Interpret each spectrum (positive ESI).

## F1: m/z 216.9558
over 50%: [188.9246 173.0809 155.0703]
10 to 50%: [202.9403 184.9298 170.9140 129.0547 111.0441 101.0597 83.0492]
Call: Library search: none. Formula: undetermined. Precursor loses C2H4 to 188.9246, CH4O to 184.9298, C2H6O to 170.9140. RT = 9.8 min

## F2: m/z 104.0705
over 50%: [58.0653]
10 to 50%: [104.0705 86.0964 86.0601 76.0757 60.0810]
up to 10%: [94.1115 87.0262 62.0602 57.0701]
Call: Ion C4H10NO2+, likely [M+H]+ of C4H9NO2; structure open. RT = 10.0 min.
Peaks: 58.0653 C3H8N+ (loss of CH2O2) | 60.0810 C3H10N+ (loss of CO2) | 62.0602 C2H8NO+ (loss of C2H2O) | 76.0757 C3H10NO+ (loss of CO) | 86.0601 C4H8NO+ (loss of H2O) | 104.0705 C4H10NO2+ (precursor)

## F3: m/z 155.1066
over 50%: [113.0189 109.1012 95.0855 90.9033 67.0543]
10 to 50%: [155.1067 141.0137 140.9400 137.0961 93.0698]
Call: Ion C9H15O2+, likely [M+H]+ of C9H14O2; structure open. RT = 10.0 min.
Peaks: 67.0543 C5H7+ (loss of C4H8O2) | 93.0698 C7H9+ (loss of C2H6O2) | 95.0855 C7H11+ (loss of C2H4O2) | 109.1012 C8H13+ (loss of CH2O2) | 137.0961 C9H13O+ (loss of H2O) | 155.1067 C9H15O2+ (precursor)

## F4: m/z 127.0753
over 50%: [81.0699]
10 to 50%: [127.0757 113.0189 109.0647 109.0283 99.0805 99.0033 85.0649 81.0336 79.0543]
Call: Ion C7H11O2+, likely [M+H]+ of C7H10O2; structure open. RT = 10.0 min.
Chance of each structure for C7H10O2 [M+H]+: 5-methylhex-4-ene-2,3-dione, CC(=O)C(=O)C=C(C)C: 8% | 2-oxohept-3-enal, CCCC=CC(=O)C=O: 6% | CC1CC(C)C(=O)C1=O: 6% | 2-methylhex-2-enedial, CC(C=O)=CCCC=O: 5% | other: 75%
Peaks: 79.0543 C6H7+ (loss of CH4O2) | 81.0336 C5H5O+ (loss of C2H6O) | 81.0699 C6H9+ (loss of CH2O2) | 85.0649 C5H9O+ (loss of C2H2O) | 99.0805 C6H11O+ (loss of CO) | 109.0647 C7H9O+ (loss of H2O) | 127.0757 C7H11O2+ (precursor)

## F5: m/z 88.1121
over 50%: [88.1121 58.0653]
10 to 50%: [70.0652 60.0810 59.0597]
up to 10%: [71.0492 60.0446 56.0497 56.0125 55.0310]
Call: Ion C5H14N+, likely [M+H]+ of C5H13N; structure open. RT = 10.1 min

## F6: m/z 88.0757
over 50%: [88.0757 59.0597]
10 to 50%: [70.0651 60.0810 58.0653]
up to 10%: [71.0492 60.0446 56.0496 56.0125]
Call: Ion C4H10NO+, likely [M+H]+ of C4H9NO; structure open. RT = 10.3 min.
Chance of each structure for C4H9NO [M+H]+: Butyramide, CCCC(N)=O: 14% | Isobutyramide, CC(C)C(N)=O: 6% | Morpholine, C1COCCN1: 5% | 3-ethylaziridin-2-ol, CCC1NC1O: 4% | other: 71%
Peaks: 56.0496 C3H6N+ (loss of CH4O) | 58.0653 C3H8N+ (loss of CH2O) | 60.0446 C2H6NO+ (loss of C2H4) | 60.0810 C3H10N+ (loss of CO) | 70.0651 C4H8N+ (loss of H2O) | 71.0492 C4H7O+ (loss of NH3) | 88.0757 C4H10NO+ (precursor)

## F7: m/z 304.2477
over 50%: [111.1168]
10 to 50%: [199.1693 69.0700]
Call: [M+NH4]+ of C16H30O4; probably 2,2,4-Trimethyl-1,3-pentadienol diisobutyrate, CC(C)C(=O)OCC(C)(C)C(OC(=O)C(C)C)C(C)C or a near isomer. Class: Carboxylic acids and derivatives. RT = 10.4 min.
Chance of each structure for C16H30O4 [M+NH4]+: 2,2,4-Trimethyl-1,3-pentadienol diisobutyrate, CC(C)C(=O)OCC(C)(C)C(OC(=O)C(C)C)C(C)C: 45% | other: 55%
Peaks: 69.0700 C5H9+ | 111.1168 C8H15+ | 199.1693 C12H23O2+

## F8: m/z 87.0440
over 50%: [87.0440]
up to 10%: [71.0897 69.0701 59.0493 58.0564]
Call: Ion C4H7O2+, likely [M+H]+ of C4H6O2; structure open. RT = 10.5 min

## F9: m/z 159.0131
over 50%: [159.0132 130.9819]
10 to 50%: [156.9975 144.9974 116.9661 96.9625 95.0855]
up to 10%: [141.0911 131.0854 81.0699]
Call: Reads as inorganic or metal-containing ion. RT = 10.5 min

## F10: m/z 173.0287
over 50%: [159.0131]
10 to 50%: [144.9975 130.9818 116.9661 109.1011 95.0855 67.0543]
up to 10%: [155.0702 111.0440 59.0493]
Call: Probably not a sample metabolite as such: magnesium adduct ion, MgC4H6N4ONa+. RT = 10.5 min

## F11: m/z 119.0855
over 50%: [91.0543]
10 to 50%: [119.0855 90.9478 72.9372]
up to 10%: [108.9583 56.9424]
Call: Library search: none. Tentative formulas, best first: C9H11+ (score 0.37, explains 34%). Precursor loses C2H4 to 91.0543. Fragments with one fitting formula: 91.0543 C7H7+. RT = 10.6 min

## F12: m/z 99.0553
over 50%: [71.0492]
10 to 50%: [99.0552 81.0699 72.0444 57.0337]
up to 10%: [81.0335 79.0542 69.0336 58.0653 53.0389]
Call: Ion C4H7N2O+, likely [M+H]+ of C4H6N2O; structure open. RT = 10.7 min

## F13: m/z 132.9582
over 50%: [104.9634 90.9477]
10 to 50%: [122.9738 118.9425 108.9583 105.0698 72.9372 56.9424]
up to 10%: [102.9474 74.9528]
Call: Reads as inorganic or metal-containing ion. RT = 10.7 min

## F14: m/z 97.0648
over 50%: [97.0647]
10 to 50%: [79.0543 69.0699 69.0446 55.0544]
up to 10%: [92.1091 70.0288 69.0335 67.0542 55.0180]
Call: Ion C6H9O+, likely [M+H]+ of C6H8O; structure open. RT = 10.8 min.
Chance of each structure for C6H8O [M+H]+: 2-cyclohexen-1-one, O=C1C=CCCC1: 10% | 3-methyl-2-cyclopenten-1-one, CC1=CC(=O)CC1: 10% | CC1=CCCC1=O: 6% | other: 74%
Peaks: 55.0180 C3H3O+ (loss of C3H6) | 55.0544 C4H7+ (loss of C2H2O) | 67.0542 C5H7+ (loss of CH2O) | 69.0335 C4H5O+ (loss of C2H4) | 69.0699 C5H9+ (loss of CO) | 79.0543 C6H7+ (loss of H2O) | 97.0647 C6H9O+ (precursor)

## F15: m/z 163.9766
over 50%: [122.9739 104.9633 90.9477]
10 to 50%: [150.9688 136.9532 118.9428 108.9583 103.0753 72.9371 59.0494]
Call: Reads as inorganic or metal-containing ion. RT = 10.9 min

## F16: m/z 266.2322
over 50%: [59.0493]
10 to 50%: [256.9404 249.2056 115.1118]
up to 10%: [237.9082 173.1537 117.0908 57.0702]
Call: [M+NH4]+ of C13H28O4; a weak lead is Tri(propylene glycol) butyl ether, CCCCOCC(C)OCC(C)OCC(C)O or something close to it. Class: Organooxygen compounds. RT = 11.0 min.
Chance of each structure for C13H28O4 [M+NH4]+: Tri(propylene glycol) butyl ether, CCCCOCC(C)OCC(C)OCC(C)O: 19% | 3-[3-(3-butoxypropoxy)propoxy]propan-1-ol, CCCCOCCCOCCCOCCCO: 14% | other: 67%
Peaks: 57.0702 C4H9+ | 59.0493 C3H7O+ | 115.1118 C7H15O+ | 117.0908 C6H13O2+ | 173.1537 C10H21O2+ (loss of C3H11NO2) | 249.2056 C13H29O4+ (loss of NH3)

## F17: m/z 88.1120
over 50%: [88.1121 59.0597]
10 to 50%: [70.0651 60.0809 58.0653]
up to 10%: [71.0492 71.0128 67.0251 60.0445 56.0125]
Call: Ion C5H14N+, likely [M+H]+ of C5H13N; structure open. RT = 11.0 min

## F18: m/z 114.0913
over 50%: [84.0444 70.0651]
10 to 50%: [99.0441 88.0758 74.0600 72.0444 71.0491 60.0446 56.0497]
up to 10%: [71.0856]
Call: Ion C6H12NO+, likely [M+H]+ of C6H11NO; structure open. RT = 11.0 min.
Peaks: 56.0497 C3H6N+ (loss of C3H6O) | 60.0446 C2H6NO+ (loss of C4H6) | 70.0651 C4H8N+ (loss of C2H4O) | 71.0491 C4H7O+ (loss of C2H5N) | 71.0856 C5H11+ (loss of HNCO) | 72.0444 C3H6NO+ (loss of C3H6) | 74.0600 C3H8NO+ (loss of C3H4) | 84.0444 C4H6NO+ (loss of C2H6) | 88.0758 C4H10NO+ (loss of C2H2)

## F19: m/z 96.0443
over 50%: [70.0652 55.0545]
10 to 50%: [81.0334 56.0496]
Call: The ion is C5H6NO+. Some main peaks are unassigned, so the spectrum may be mixed. RT = 11.1 min

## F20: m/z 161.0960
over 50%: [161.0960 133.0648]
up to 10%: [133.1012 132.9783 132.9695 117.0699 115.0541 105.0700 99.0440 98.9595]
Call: Tentative composition C11H13O+. The call may need more than this one scan. RT = 11.3 min.
Chance of each structure for C11H14O2 [M+H-H2O]+: Ethyl 3-phenylpropionate, CCOC(=O)CCc1ccccc1: 31% | other: 69%
Peaks: 105.0700 C8H9+ (loss of C3H4O) | 115.0541 C9H7+ (loss of C2H6O) | 117.0699 C9H9+ (loss of C2H4O) | 133.0648 C9H9O+ (loss of C2H4) | 133.1012 C10H13+ (loss of CO) | 161.0960 C11H13O+ (precursor)

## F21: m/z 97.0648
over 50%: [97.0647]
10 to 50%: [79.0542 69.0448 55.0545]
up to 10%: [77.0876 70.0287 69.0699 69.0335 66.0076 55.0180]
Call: Ion C6H9O+, likely [M+H]+ of C6H8O; structure open. RT = 11.3 min.
Chance of each structure for C6H8O [M+H]+: 2-cyclohexen-1-one, O=C1C=CCCC1: 6% | 3-methyl-2-cyclopenten-1-one, CC1=CC(=O)CC1: 6% | CC1=CCCC1=O: 6% | other: 82%
Peaks: 55.0180 C3H3O+ (loss of C3H6) | 55.0545 C4H7+ (loss of C2H2O) | 69.0335 C4H5O+ (loss of C2H4) | 69.0699 C5H9+ (loss of CO) | 79.0542 C6H7+ (loss of H2O) | 97.0647 C6H9O+ (precursor)

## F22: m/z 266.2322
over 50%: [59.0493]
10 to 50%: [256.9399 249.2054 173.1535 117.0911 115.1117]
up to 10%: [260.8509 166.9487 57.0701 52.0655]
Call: [M+NH4]+ of C13H28O4; a weak lead is Tri(propylene glycol) butyl ether, CCCCOCC(C)OCC(C)OCC(C)O or something close to it. Class: Organooxygen compounds. RT = 11.4 min.
Chance of each structure for C13H28O4 [M+NH4]+: Tri(propylene glycol) butyl ether, CCCCOCC(C)OCC(C)OCC(C)O: 18% | 3-[3-(3-butoxypropoxy)propoxy]propan-1-ol, CCCCOCCCOCCCOCCCO: 14% | other: 68%
Peaks: 57.0701 C4H9+ | 59.0493 C3H7O+ | 115.1117 C7H15O+ | 117.0911 C6H13O2+ | 173.1535 C10H21O2+ (loss of C3H11NO2) | 249.2054 C13H29O4+ (loss of NH3)

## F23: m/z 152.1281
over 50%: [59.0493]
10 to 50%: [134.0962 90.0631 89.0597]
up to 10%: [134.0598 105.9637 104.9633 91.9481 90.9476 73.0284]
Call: Tentative composition C6H18NO3+. The call may need more than this one scan. RT = 11.4 min.
Chance of each structure for C6H14O3 [M+NH4]+: 1,1'-oxydi-2-propanol, CC(O)COCC(C)O: 6% | poly(propylene glycol) macromolecule, CC(O)COC(C)CO: 5% | other: 89%
Peaks: 59.0493 C3H7O+ (loss of C3H11NO2) | 73.0284 C3H5O2+ (loss of C3H13NO) | 89.0597 C4H9O2+ (loss of C2H9NO)

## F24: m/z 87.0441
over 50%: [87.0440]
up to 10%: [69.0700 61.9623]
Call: The ion is C4H7O2+. A better scan would help confirm this. RT = 11.5 min

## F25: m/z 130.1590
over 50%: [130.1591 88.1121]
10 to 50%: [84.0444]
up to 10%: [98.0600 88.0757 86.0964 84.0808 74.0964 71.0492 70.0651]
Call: The ion is C8H20N+. Class: Organonitrogen compounds. A better scan would help confirm this. RT = 11.6 min.
Peaks: 88.1121 C5H14N+ (loss of C3H6) | 130.1591 C8H20N+ (precursor)

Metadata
Mass spectrometer: Q Exactive HF
Method: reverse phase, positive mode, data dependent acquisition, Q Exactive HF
Run type: pooled QC
Project: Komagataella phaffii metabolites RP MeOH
Tags: yeast, RP, metabolites
